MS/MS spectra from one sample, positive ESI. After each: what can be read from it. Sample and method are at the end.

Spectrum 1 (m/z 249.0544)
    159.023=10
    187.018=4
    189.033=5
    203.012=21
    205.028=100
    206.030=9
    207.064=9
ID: Losses from the precursor: C2H6O to 203.012. Candidate ion formulas, none certain: C8H13N2O5S+, score 0.12. Retention 0.8 min.

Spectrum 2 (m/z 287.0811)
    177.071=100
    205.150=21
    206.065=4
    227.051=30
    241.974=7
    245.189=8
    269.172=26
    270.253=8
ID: Best ion formula, uncertain: C9H21O6P2+. Much of the strong signal is not assigned to this ion. Retention 1.3 min.

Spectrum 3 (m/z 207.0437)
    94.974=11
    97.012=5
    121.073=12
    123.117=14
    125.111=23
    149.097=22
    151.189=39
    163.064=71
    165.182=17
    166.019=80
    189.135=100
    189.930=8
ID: No confident match or formula. Retention 1.6 min.

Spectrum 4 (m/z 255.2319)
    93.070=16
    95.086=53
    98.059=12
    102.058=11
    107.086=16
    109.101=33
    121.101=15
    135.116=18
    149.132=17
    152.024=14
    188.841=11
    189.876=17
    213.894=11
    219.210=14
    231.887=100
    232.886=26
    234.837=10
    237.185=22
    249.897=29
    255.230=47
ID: Losses from the precursor: 2 H2O to 219.210. Fragments with one fitting formula: 109.101 C8H13+, 95.086 C7H11+. Retention 2.4 min.

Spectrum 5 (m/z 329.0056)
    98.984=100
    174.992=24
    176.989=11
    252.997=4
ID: Best ion formula, uncertain: C9H19Cl3O4P+. The selected precursor is its M+2 isotope peak. Retention 2.5 min.

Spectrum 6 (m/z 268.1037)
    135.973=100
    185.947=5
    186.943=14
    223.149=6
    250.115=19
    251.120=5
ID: Ion formula C10H14N5O4+; adduct and structure open. This scan alone may not settle the call. Much of the strong signal is not assigned to this ion. Retention 3.3 min.

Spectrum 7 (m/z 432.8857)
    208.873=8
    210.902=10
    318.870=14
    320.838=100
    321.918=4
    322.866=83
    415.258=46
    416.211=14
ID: Reads as inorganic or metal-containing ion. Retention 3.7 min.

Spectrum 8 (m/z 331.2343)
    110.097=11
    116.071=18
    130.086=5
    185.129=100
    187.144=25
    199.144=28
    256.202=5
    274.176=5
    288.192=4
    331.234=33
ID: Candidate ion formulas, none certain: C15H31N4O4+, score 0.71. The first would be C15H30N4O4 as [M+H]+. If C15H31N4O4+: assigned ions: 288.192 C13H26N3O4+, 274.176 C12H24N3O4+, 256.202 C13H26N3O2+, 199.144 C10H19N2O2+, 187.144 C9H19N2O2+, 185.129 C9H17N2O2+, 130.086 C6H12NO2+, 116.071 C5H10NO2+, 110.097 C7H12N+. Retention 3.8 min.

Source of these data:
Organism: Mus musculus
Instrument: LTQ Orbitrap Velos Pro
Study design: Lipidomics of mouse lung after infection with wild-type or mutant H7N9 influenza virus, compared with mock inoculation. Lungs were collected at 1, 2, 4 and 7 days after infection with about 5 biological replicates per group.
Run details: time: 1 days; material: lung; method: lipidomics LC-MS/MS positive mode, LTQ Orbitrap Velos Pro
Study: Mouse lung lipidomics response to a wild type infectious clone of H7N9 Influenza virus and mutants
Tags: omics, lipidomics, H7N9
